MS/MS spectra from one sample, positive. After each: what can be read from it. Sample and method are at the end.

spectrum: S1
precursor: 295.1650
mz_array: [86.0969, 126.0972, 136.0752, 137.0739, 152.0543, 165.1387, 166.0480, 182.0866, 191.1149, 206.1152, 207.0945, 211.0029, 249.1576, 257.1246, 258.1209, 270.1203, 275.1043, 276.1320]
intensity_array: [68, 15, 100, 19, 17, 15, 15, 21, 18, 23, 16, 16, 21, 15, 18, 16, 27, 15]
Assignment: Low-mass fragments fit 136.0752 C8H10NO+. Often a marker: 136.0752 (tyrosine immonium); isomers are possible. Elutes at 1.6 min.

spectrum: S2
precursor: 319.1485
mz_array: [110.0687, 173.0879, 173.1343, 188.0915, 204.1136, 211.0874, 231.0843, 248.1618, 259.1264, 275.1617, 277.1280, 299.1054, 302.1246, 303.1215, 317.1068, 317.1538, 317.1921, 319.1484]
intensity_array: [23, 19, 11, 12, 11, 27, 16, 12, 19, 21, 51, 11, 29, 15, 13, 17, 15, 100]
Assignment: Precursor loses C2H4O2 to 259.1264. Elutes at 1.6 min.

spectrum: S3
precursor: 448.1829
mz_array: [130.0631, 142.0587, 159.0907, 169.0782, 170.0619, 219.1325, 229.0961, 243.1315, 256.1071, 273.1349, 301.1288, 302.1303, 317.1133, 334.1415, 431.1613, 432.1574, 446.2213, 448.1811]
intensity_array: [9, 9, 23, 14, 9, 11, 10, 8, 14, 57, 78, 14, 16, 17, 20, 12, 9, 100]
ann: [null, null, "C10H11N2+", null, null, "C9H19N2O4+", "C13H13N2O2+", "C9H17N5O3+•", "C14H14N3O2+", "C16H19NO3+•", "C15H17N4O3+", null, null, "C19H18N4O2+•", null, null, null, "precursor"]
Assignment: Tentative composition C20H26N5O7+. This scan alone may not settle the call. (p = 0.83). Elutes at 1.6 min.
Ranked candidates for C20H25N5O7 [M+H]+: 15% NC(=O)CC(NC(=O)C(N)Cc1c[nH]c2ccccc12)C(=O)NC(CCC(=O)O)C(=O)O | 6% NC(=O)CC(N)C(=O)NC(Cc1c[nH]c2ccccc12)C(=O)NC(CCC(=O)O)C(=O)O | 79% something else

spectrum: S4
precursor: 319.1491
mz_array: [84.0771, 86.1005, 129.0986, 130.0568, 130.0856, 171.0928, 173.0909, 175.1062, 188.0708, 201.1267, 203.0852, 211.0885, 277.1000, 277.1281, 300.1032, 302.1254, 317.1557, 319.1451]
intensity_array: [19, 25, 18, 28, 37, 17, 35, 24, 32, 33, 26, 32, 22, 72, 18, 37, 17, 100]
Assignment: Precursor loses C6H10O4 to 173.0909. Low-mass fragments fit 173.0909 C7H13N2O3+, 130.0856 C6H12NO2+. Elutes at 1.6 min.

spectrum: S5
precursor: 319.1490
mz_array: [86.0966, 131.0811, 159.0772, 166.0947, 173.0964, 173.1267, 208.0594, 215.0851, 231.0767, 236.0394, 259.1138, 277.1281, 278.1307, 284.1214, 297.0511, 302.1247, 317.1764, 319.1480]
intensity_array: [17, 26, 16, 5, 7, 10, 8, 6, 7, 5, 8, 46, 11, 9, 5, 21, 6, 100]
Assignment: Low-mass fragments fit 131.0811 C5H11N2O2+, 86.0966 C5H12N+. Often a marker: 86.0966 (leucine or isoleucine immonium); isomers are possible. Elutes at 1.7 min.

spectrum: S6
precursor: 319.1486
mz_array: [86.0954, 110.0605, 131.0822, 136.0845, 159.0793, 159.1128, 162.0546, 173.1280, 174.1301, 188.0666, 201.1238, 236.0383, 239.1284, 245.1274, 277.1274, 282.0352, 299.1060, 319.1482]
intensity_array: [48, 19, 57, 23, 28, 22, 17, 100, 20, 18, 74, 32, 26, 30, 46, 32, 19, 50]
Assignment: Low-mass fragments fit 173.1280 C8H17N2O2+, 159.1128 C7H15N2O2+. Elutes at 1.7 min.

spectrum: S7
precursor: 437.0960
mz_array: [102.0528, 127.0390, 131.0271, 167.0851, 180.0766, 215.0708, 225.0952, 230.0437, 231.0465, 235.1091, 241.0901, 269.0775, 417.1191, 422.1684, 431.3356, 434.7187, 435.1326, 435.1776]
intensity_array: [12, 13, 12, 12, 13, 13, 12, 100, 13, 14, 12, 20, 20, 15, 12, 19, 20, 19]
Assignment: Tentative composition C20H18N2NaO8+. This ion alone may not settle the call. Elutes at 1.7 min.

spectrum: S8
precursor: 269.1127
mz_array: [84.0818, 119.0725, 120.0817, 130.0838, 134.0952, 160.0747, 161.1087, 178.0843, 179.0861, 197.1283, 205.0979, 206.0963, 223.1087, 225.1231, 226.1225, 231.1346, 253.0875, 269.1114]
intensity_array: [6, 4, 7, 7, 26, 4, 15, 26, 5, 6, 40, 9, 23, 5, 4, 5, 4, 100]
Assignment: Precursor loses CO2 to 225.1231. Elutes at 1.7 min.

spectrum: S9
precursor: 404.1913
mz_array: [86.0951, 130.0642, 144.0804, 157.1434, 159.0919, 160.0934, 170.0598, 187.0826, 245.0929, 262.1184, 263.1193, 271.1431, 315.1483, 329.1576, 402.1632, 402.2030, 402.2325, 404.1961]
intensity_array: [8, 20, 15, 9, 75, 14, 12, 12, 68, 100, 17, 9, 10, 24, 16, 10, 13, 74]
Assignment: Low-mass fragments fit 144.0804 C10H10N+, 130.0642 C9H8N+. Often a marker: 130.0642 (indole methylene); isomers are possible. Elutes at 1.8 min.

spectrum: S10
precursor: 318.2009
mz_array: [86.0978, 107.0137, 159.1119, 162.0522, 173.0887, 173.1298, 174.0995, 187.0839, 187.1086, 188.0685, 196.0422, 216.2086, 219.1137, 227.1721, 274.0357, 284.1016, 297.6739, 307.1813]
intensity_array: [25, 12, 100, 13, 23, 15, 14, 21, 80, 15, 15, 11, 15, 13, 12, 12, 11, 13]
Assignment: Ion formula C14H28N3O5+; adduct and structure open. This scan alone may not settle the call. Elutes at 1.8 min.

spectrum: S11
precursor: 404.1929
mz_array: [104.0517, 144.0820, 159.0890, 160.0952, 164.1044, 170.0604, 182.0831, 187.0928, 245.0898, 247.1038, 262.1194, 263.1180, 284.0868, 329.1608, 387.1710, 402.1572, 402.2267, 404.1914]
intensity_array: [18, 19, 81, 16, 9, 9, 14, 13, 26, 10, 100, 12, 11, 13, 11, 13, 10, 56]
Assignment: Precursor loses C2H5NO2 to 329.1608. Elutes at 1.8 min.

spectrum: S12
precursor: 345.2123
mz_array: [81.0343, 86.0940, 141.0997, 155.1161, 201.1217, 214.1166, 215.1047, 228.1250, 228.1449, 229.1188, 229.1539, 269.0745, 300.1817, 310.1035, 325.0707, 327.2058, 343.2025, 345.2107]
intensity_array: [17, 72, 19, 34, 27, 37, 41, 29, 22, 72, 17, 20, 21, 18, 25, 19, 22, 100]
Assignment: Ion formula C15H29N4O5+; adduct and structure open. This scan alone may not settle the call. Elutes at 1.8 min.

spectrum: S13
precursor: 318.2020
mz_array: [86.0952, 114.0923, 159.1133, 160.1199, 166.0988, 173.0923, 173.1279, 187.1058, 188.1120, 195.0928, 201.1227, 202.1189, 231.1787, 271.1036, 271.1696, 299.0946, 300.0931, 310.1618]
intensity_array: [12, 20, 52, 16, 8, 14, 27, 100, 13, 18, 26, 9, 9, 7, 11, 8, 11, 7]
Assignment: Ion formula C14H28N3O5+; adduct and structure open. This scan alone may not settle the call. Elutes at 1.8 min.

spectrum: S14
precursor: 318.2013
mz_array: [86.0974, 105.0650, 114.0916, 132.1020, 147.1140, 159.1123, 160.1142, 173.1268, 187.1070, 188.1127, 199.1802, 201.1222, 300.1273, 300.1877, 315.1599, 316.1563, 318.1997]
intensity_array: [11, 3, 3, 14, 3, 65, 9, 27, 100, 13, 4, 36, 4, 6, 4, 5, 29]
ann: [null, null, null, "C6H14NO2+", null, "C7H15N2O2+", null, "C8H17N2O2+", "C8H15N2O3+", null, "C11H23N2O+", "C9H17N2O3+", null, null, null, null, "precursor"]
Assignment: Ion C14H28N3O5+, likely [M+H]+ of C14H27N3O5; structure open. (p = 0.94). Elutes at 1.8 min.
Ranked candidates for C14H27N3O5 [M+H]+: 25% Ser-Val-Leu, CC(C)CC(NC(=O)C(NC(=O)C(N)CO)C(C)C)C(=O)O | 12% Ser-Val-Ile, CCC(C)C(NC(=O)C(NC(=O)C(N)CO)C(C)C)C(=O)O | 63% something else

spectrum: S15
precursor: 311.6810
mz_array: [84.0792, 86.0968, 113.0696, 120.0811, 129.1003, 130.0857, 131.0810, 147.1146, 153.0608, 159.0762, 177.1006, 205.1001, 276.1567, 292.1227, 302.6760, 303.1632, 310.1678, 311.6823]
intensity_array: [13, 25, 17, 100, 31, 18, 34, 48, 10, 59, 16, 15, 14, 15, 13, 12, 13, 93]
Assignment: Unknown. Elutes at 1.8 min.

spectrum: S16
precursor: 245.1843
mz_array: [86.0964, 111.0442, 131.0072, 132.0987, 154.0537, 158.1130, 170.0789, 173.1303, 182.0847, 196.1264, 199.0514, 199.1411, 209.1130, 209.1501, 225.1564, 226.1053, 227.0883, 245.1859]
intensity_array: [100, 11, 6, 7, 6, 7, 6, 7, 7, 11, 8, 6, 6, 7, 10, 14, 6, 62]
ann: ["C5H12N+", "C6H7O2+", null, null, null, null, null, null, null, null, null, null, null, null, null, null, null, "precursor"]
Assignment: Ion C12H25N2O3+, likely [M+H]+ of C12H24N2O3; structure open. This scan alone may not settle the call. (p = 0.83). Elutes at 1.8 min.
Ranked candidates for C12H24N2O3 [M+H]+: 18% Leucylleucine, CC(C)CC(N)C(=O)NC(CC(C)C)C(=O)O | 9% H-Leu-Ile-OH, CCC(C)C(NC(=O)C(N)CC(C)C)C(=O)O | 5% H-Ile-Leu-OH, CCC(C)C(N)C(=O)NC(CC(C)C)C(=O)O | 68% something else

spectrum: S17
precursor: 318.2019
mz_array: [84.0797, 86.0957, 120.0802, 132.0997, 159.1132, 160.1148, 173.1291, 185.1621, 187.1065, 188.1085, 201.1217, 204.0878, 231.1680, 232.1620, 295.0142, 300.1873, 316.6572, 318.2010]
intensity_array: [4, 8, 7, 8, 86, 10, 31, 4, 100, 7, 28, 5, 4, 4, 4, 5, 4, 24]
ann: [null, "C5H12N+", "C8H10N+", null, "C7H15N2O2+", null, null, null, "C8H15N2O3+", null, "C9H17N2O3+", null, null, null, null, null, null, "precursor"]
Assignment: Ion C14H28N3O5+, likely [M+H]+ of C14H27N3O5; structure open. This scan alone may not settle the call. (p = 0.92). Elutes at 1.8 min.

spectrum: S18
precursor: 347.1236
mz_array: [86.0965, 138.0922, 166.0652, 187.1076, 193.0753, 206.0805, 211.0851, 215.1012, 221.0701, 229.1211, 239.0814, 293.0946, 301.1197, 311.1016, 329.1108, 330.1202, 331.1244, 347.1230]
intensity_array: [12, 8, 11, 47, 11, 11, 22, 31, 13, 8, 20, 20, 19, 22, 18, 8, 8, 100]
ann: ["C5H12N+", null, "C12H8N+", null, "C13H9N2+", "C11H12NO3+", "C13H11N2O+", "C9H15N2O4+", "C14H9N2O+", "C15H17O2+", "C14H11N2O2+", null, null, "C17H15N2O4+", "C17H17N2O5+", "C17H18N2O5+•", null, "precursor"]
Assignment: Tentative composition C17H19N2O6+. (p = 0.68). Elutes at 1.8 min.

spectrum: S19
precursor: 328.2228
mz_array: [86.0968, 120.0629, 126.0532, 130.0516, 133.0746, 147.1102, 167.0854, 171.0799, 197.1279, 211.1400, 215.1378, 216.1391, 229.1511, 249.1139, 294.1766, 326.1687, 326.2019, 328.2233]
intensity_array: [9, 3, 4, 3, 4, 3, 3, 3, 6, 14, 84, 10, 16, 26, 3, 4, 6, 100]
ann: ["C5H12N+", null, null, null, "C8H9N2+", null, null, null, "C10H17N2O2+", null, "C10H19N2O3+", null, null, null, null, null, null, "precursor"]
Assignment: Ion C16H30N3O4+, likely [M+H]+ of C16H29N3O4; structure open. (p = 0.83). Elutes at 1.8 min.
Ranked candidates for C16H29N3O4 [M+H]+: 38% Ile-Pro-Val, CCC(C)C(N)C(=O)N1CCCC1C(=O)NC(C(=O)O)C(C)C | 5% Leu-Pro-Val, CC(C)CC(N)C(=O)N1CCCC1C(=O)NC(C(=O)O)C(C)C | 57% something else

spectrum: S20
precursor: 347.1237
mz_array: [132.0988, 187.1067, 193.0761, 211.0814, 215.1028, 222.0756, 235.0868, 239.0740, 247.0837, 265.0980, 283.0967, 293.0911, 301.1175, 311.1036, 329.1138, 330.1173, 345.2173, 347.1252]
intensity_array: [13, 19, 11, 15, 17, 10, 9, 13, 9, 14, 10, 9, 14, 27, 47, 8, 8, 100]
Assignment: Precursor loses H2O to 329.1138, CH2O2 to 301.1175, 3 H2O to 293.0911. Elutes at 1.9 min.

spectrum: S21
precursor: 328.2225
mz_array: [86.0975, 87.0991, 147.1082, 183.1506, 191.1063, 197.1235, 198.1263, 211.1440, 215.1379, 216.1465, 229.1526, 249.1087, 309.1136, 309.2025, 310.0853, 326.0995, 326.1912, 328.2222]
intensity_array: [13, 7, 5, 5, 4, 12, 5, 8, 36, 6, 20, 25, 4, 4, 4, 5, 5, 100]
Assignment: Ion C16H30N3O4+, likely [M+H]+ of C16H29N3O4; structure open. Elutes at 1.9 min.

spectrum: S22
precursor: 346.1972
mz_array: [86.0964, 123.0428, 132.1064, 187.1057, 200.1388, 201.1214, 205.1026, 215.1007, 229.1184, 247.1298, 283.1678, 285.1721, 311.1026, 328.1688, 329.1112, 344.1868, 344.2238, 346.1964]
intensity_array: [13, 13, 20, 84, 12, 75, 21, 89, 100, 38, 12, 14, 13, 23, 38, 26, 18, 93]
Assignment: Tentative composition C15H28N3O6+. This scan alone may not settle the call. Elutes at 1.9 min.

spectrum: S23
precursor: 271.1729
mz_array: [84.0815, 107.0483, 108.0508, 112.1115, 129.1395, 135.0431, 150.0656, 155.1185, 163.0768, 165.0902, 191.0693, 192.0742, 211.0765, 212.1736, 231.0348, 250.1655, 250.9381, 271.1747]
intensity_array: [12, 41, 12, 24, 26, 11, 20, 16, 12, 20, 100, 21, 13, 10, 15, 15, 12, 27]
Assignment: Low-mass fragments fit 112.1115 C7H14N+. Elutes at 1.9 min.

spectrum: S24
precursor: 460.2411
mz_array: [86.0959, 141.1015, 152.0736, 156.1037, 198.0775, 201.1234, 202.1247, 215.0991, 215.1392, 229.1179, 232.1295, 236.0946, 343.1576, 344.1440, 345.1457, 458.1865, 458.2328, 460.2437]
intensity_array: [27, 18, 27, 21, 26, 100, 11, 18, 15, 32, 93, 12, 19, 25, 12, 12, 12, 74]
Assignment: Low-mass fragments fit 141.1015 C7H13N2O+, 86.0959 C5H12N+. Often a marker: 86.0959 (leucine or isoleucine immonium); isomers are possible. Elutes at 1.9 min.

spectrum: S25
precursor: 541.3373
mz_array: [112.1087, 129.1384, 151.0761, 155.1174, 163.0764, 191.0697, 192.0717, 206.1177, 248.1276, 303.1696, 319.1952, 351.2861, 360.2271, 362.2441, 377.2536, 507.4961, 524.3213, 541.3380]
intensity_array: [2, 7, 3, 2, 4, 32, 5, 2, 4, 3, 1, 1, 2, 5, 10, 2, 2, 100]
ann: [null, "C7H17N2+", null, "C8H15N2O+", null, "C11H11O3+", null, "C12H16NO2+", "C14H18NO3+", "C17H23N2O3+", "C13H27N4O5+", null, "C20H30N3O3+", null, "C20H33N4O3+", null, null, "precursor"]
Assignment: Ion C30H45N4O5+, likely [M+H]+ of C30H44N4O5; structure open. (p = 0.86). Elutes at 1.9 min.

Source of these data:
Source: Mus musculus
MS platform: maXis
Treatment: saline control
Material: feces
Data set: CalTech murine model autism study
